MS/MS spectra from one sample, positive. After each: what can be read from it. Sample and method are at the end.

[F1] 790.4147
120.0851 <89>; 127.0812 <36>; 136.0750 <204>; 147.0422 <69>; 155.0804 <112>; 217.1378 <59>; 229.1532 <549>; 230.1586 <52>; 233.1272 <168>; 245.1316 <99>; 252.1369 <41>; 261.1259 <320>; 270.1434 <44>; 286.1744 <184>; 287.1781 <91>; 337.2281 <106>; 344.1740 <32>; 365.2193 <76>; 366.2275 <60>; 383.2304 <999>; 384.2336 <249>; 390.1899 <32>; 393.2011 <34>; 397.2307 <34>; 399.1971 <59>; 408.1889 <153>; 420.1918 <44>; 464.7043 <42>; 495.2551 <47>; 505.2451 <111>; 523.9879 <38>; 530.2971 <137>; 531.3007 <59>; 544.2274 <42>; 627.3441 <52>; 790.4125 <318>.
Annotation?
[M+H]+ of C41H55N7O9; probably CCC(C)C(NC(=O)C1CCCN1C(=O)CNC(=O)C1CCCN1C(=O)C(Cc1ccccc1)NC(=O)C1CCCN1C(=O)C(N)Cc1ccc(O)cc1)C(=O)O or a near isomer. (p = 0.71). It comes off at 181 s.
Ranked candidates for C41H55N7O9 [M+H]+: CCC(C)C(NC(=O)C1CCCN1C(=O)CNC(=O)C1CCCN1C(=O)C(Cc1ccccc1)NC(=O)C1CCCN1C(=O)C(N)Cc1ccc(O)cc1)C(=O)O (0.71); other (0.29)
Annotated peaks: 136.0750 C8H10NO+; 155.0804 C7H11N2O2+; 229.1532 C11H21N2O3+; 233.1272 C13H17N2O2+; 245.1316 C19H17+; 337.2281 C22H29N2O+; 790.4125 precursor

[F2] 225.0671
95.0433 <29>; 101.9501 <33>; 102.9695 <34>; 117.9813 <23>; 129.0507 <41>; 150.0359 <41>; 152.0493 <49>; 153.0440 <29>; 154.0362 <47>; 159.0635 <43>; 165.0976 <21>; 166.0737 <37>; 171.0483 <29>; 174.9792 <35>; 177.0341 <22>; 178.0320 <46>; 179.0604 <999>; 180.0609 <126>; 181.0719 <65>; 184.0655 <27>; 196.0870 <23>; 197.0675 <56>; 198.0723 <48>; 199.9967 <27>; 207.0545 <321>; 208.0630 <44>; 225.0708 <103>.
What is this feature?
Tentatively phenazine-1-carboxylic acid, O=C(O)c1cccc2nc3ccccc3nc12 (C13H8N2O2, [M+H]+). This scan alone may not settle the call. (p = 0.64). It comes off at 192 s.
Ranked candidates for C13H8N2O2 [M+H]+: phenazine-1-carboxylic acid, O=C(O)c1cccc2nc3ccccc3nc12 (0.64); other (0.36)
Annotated peaks: 152.0493 C11H6N+ loss of C2H3NO2; 179.0604 C12H7N2+ loss of CH2O2; 207.0545 C13H7N2O+ loss of H2O

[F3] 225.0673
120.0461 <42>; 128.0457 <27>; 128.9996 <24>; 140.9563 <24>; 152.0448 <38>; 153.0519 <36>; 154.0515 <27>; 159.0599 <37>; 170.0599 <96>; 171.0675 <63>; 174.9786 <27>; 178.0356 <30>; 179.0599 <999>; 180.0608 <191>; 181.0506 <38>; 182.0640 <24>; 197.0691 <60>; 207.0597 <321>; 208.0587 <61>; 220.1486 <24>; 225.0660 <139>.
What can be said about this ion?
[M+H]+ of C13H8N2O2, probably phenazine-1-carboxylic acid, O=C(O)c1cccc2nc3ccccc3nc12. This scan alone may not settle the call. (p = 0.81). It comes off at 196 s.
Ranked candidates for C13H8N2O2 [M+H]+: phenazine-1-carboxylic acid, O=C(O)c1cccc2nc3ccccc3nc12 (0.81); other (0.19)
Annotated peaks: 120.0461 C7H6NO+ loss of C6H3NO; 170.0599 C11H8NO+ loss of C2HNO; 179.0599 C12H7N2+ loss of CH2O2; 197.0691 C12H9N2O+ loss of CO; 225.0660 precursor

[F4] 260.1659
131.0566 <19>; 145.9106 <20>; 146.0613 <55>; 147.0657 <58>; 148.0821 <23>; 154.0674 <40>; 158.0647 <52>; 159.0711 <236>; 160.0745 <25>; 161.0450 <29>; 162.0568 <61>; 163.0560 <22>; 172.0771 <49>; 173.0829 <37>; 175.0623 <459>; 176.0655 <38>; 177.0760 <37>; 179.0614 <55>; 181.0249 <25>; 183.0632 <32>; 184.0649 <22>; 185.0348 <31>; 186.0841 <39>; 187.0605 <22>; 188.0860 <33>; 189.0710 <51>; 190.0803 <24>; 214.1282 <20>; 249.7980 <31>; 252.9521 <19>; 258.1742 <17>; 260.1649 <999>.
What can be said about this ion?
Likely calcium adduct ion: CaC15H26N+. (p = 0.70). It comes off at 207 s.

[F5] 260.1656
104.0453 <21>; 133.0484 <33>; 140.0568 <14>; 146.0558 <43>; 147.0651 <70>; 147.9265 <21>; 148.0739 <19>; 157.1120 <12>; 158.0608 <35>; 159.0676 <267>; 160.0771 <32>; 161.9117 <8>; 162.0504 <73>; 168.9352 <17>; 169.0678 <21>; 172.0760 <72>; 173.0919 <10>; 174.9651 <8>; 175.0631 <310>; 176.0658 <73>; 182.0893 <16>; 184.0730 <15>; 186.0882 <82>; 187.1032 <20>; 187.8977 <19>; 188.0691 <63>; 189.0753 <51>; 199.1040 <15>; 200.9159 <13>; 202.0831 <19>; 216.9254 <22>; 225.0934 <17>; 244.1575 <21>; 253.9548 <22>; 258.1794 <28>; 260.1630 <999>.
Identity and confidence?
Likely calcium adduct ion: CaC15H26N+. (p = 0.70). It comes off at 211 s.

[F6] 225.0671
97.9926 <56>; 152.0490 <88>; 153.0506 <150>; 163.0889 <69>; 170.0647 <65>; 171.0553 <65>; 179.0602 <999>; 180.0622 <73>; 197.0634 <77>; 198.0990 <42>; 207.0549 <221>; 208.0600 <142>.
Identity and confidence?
phenazine-1-carboxylic acid, O=C(O)c1cccc2nc3ccccc3nc12; C13H8N2O2, [M+H]+. No standard was run. Class: Diazanaphthalenes. This scan alone may not settle the call. (p = 0.92). It comes off at 215 s.
Ranked candidates for C13H8N2O2 [M+H]+: phenazine-1-carboxylic acid, O=C(O)c1cccc2nc3ccccc3nc12 (0.92); other (0.08)
Annotated peaks: 152.0490 C11H6N+ loss of C2H3NO2; 171.0553 C10H7N2O+ loss of C3H2O; 179.0602 C12H7N2+ loss of CH2O2; 207.0549 C13H7N2O+ loss of H2O

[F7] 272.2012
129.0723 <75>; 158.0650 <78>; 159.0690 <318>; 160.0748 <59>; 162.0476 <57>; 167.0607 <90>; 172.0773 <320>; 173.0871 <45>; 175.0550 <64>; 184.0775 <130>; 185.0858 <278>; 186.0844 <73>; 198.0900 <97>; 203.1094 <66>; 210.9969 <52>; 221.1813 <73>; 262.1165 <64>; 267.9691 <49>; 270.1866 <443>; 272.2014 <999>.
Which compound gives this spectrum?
Best ion formula, uncertain: C18H26NO+. This scan alone may not settle the call. It comes off at 215 s.

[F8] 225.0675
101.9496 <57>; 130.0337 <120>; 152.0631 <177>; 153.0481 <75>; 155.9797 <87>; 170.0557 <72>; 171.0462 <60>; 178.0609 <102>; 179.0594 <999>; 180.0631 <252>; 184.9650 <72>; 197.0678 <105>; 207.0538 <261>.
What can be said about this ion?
[M+H]+ of C13H8N2O2, probably phenazine-1-carboxylic acid, O=C(O)c1cccc2nc3ccccc3nc12. Class: Diazanaphthalenes. This scan alone may not settle the call. (p = 0.84). It comes off at 217 s.
Ranked candidates for C13H8N2O2 [M+H]+: phenazine-1-carboxylic acid, O=C(O)c1cccc2nc3ccccc3nc12 (0.84); other (0.16)
Annotated peaks: 179.0594 C12H7N2+ loss of CH2O2; 207.0538 C13H7N2O+ loss of H2O

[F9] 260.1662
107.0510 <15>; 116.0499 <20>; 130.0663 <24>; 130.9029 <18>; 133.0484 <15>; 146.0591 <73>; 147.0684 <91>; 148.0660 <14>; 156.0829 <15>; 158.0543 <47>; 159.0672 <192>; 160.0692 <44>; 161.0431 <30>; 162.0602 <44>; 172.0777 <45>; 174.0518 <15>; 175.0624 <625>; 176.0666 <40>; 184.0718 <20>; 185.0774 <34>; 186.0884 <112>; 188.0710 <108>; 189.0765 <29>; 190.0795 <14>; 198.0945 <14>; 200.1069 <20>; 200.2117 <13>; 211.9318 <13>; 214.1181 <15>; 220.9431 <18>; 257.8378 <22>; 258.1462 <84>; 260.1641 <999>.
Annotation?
Likely calcium adduct ion: CaC15H26N+. (p = 0.70). It comes off at 219 s.

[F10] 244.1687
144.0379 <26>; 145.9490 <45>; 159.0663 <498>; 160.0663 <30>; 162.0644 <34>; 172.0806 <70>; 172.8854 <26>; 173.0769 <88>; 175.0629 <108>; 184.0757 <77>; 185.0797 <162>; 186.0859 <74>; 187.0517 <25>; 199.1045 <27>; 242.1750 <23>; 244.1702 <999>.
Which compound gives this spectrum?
Best ion formula, uncertain: C16H22NO+. This scan alone may not settle the call. It comes off at 221 s.

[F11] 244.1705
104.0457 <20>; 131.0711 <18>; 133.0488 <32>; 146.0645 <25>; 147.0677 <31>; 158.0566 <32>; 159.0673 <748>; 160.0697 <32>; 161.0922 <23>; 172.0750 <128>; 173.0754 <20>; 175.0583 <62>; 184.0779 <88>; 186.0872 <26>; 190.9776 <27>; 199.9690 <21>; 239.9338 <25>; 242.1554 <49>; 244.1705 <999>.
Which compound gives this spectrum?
[M+H]+ of C16H21NO, probably HHQ, CCCCCCCc1cc(=O)c2ccccc2[nH]1. (p = 0.84). It comes off at 223 s.
Ranked candidates for C16H21NO [M+H]+: HHQ, CCCCCCCc1cc(=O)c2ccccc2[nH]1 (0.84); other (0.16)
Annotated peaks: 172.0750 C11H10NO+ (*CCc1cc(=O)c2ccccc2[nH]1); 244.1705 precursor

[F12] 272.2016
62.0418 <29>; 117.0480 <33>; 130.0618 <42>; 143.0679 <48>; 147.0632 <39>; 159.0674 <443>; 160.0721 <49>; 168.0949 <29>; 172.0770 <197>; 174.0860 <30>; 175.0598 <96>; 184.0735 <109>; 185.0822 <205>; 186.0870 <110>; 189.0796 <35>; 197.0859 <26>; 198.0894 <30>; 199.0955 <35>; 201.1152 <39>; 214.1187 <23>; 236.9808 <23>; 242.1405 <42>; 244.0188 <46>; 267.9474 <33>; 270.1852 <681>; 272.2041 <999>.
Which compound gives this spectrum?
Ion formula C18H26NO+; adduct and structure open. This scan alone may not settle the call. It comes off at 227 s.

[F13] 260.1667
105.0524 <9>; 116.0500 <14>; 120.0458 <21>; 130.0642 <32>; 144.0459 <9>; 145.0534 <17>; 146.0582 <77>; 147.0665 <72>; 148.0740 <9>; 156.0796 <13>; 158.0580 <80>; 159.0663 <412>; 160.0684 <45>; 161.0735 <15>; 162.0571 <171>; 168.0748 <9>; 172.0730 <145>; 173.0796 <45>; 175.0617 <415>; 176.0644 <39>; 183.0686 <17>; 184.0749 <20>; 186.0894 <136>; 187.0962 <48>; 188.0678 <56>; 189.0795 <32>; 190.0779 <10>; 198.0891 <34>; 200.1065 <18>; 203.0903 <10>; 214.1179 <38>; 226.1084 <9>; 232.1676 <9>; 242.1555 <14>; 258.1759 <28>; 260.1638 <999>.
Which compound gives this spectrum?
Likely calcium adduct ion: CaC15H26N+. (p = 0.70). It comes off at 229 s.

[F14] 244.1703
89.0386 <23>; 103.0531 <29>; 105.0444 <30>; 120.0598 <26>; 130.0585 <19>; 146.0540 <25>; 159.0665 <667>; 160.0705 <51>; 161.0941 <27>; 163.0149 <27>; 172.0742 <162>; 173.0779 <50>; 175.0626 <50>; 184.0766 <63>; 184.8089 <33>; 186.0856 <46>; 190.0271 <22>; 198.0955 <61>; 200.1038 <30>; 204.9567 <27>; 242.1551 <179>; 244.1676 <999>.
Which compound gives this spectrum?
[M+H]+ of C16H21NO, probably HHQ, CCCCCCCc1cc(=O)c2ccccc2[nH]1. Class: Quinolines and derivatives. (p = 0.84). It comes off at 229 s.
Ranked candidates for C16H21NO [M+H]+: HHQ, CCCCCCCc1cc(=O)c2ccccc2[nH]1 (0.84); other (0.16)
Annotated peaks: 103.0531 C8H7+ loss of C8H15NO; 172.0742 C11H10NO+ (*CCc1cc(=O)c2ccccc2[nH]1); 244.1676 precursor

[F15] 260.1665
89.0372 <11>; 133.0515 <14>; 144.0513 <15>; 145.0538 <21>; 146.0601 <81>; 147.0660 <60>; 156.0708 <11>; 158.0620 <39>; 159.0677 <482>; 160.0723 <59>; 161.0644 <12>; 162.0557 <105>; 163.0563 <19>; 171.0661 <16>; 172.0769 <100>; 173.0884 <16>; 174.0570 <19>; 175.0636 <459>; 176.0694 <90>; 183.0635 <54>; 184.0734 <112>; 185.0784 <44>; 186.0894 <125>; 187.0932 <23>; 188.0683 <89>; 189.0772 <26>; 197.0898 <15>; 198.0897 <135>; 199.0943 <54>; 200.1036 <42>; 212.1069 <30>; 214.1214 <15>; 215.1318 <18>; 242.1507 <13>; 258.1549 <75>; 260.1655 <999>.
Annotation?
Likely calcium adduct ion: CaC15H26N+. (p = 0.70). It comes off at 231 s.

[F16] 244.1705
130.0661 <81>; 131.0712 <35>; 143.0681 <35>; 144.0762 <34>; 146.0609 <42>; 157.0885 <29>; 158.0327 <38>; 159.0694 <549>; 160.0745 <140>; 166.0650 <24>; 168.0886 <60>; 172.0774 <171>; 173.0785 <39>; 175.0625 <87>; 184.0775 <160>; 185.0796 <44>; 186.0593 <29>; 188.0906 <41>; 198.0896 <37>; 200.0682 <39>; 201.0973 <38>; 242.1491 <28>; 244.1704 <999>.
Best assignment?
[M+H]+ of C16H21NO, probably HHQ, CCCCCCCc1cc(=O)c2ccccc2[nH]1. This scan alone may not settle the call. (p = 0.76). It comes off at 231 s.
Ranked candidates for C16H21NO [M+H]+: HHQ, CCCCCCCc1cc(=O)c2ccccc2[nH]1 (0.76); other (0.24)
Annotated peaks: 130.0661 C9H8N+ loss of C7H14O; 146.0609 C9H8NO+ (*c1cc(=O)c2ccccc2[nH]1); 172.0774 C11H10NO+ (*CCc1cc(=O)c2ccccc2[nH]1); 244.1704 precursor

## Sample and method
Sample origin: Pseudomonas aeruginosa
Acquired on: microTOF LC
Strain: PA14
Extract: ethyl acetate/methanol
Genotype: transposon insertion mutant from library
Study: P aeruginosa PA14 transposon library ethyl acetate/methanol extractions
